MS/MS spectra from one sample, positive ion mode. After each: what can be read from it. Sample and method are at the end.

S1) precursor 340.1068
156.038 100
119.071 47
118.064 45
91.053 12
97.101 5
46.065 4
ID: Unassigned. It comes off at 3.8 min.

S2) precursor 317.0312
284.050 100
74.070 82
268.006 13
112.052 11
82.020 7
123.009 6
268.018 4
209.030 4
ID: Formula candidates: C13H9N4O4S+ 0.22. Small ions: 74.070 C2H8N3+. It comes off at 3.8 min.

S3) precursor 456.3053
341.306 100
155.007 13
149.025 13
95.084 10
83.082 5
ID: Ion formula C21H47NO7P+; adduct and structure open. It comes off at 3.8 min.

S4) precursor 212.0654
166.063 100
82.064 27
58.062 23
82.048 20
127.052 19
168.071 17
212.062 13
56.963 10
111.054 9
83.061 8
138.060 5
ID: Formula candidates: C6H15NO5P+ 0.09. Small ions: 83.061 C4H7N2+. It comes off at 3.8 min.

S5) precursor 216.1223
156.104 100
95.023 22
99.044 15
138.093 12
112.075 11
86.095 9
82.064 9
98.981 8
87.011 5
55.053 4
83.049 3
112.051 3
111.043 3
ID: Ion C10H18NO4+, likely [M+H]+ of C10H17NO4; structure open. Some main peaks are unassigned, so the spectrum may be mixed. It comes off at 3.8 min.

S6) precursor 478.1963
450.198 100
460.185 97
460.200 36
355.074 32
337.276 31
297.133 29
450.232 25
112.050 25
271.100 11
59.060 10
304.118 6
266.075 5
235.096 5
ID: Losses from the precursor: H2O to 460.185. Small ions: 59.060 C2H7N2+. It comes off at 3.8 min.

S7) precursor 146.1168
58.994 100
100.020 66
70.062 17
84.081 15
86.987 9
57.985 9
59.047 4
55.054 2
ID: Ion formula probably C7H16NO2+. The call may need more than this one scan. Some main peaks are unassigned, so the spectrum may be mixed. It comes off at 3.8 min.

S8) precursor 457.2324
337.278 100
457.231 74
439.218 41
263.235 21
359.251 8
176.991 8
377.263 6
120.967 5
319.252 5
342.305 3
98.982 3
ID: Ion formula probably C21H39NaO7P+. It comes off at 3.8 min.

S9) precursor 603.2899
341.305 100 C21H41O3+
361.274 54 C23H37O3+
269.222 42 C20H29+
155.010 21 C3H8O5P+
299.061 21
287.253 21 C17H35O3+
187.150 13
567.447 12
441.230 10
184.071 10
287.235 8 C20H31O+
147.119 6
185.131 3
ID: Ion formula probably C29H48O11P+. Estimated probability 0.71. It comes off at 3.8 min.

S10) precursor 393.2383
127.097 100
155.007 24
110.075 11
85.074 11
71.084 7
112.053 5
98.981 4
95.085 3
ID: Small ions: 85.074 C4H9N2+, 71.084 C5H11+. It comes off at 3.9 min.

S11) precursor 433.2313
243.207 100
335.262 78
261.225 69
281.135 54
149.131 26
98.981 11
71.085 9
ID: A weak lead: LPA 18:3, C21H37O7P, [M+H]+. It comes off at 3.9 min.

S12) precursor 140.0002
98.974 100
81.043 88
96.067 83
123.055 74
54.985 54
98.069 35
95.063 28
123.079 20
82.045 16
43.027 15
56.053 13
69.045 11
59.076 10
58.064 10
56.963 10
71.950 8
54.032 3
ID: Not annotated. It comes off at 3.9 min.

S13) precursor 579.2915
337.276 100 C21H37O3+
194.103 49
155.007 41
263.246 24
317.062 22
245.227 18 C18H29+
337.258 17 C17H37O6+
425.287 16 C24H41O6+
243.030 14 C13H7O5+
98.983 12 H4O4P+
109.031 8
263.228 5
317.076 4
163.146 4
151.149 4
ID: Likely the lipid LPI 18:2 (C27H49O12P, [M+H-H2O]+). Estimated probability 0.71. It comes off at 3.9 min.

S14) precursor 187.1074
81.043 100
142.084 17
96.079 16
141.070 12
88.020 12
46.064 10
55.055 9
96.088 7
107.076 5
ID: Formula candidates: C8H15N2O3+ 0.67. The first would be C8H14N2O3 as [M+H]+. Assuming C8H15N2O3+: fragment formulas: 142.084 C7H12NO2+, 96.079 C6H10N+, 81.043 C4H5N2+, 55.055 C4H7+, 46.064 C2H8N+. It comes off at 3.9 min.

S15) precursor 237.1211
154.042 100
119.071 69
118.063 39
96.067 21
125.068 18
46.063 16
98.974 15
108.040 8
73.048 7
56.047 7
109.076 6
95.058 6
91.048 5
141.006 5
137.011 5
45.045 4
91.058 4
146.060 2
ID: Formula candidates: C12H17N2O3+ 0.74. The first would be C12H16N2O3 as [M+H]+. Assuming C12H17N2O3+: peaks explained: 119.071 C5H11O3+, 109.076 C6H9N2+, 95.058 C5H7N2+, 56.047 C3H6N+, 46.063 C2H8N+. It comes off at 3.9 min.

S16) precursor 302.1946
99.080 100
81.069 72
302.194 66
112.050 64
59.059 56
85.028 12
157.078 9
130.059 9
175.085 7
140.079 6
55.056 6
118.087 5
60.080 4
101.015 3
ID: Small ions: 118.087 C5H12NO2+, 59.059 C2H7N2+. It comes off at 3.9 min.

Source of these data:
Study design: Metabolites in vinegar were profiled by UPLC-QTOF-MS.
Preparation in this study: UPLC-QTOF-MS of vinegar, positive mode.
Method: positive mode UPLC-QTOF
Run type: pooled QC
Study: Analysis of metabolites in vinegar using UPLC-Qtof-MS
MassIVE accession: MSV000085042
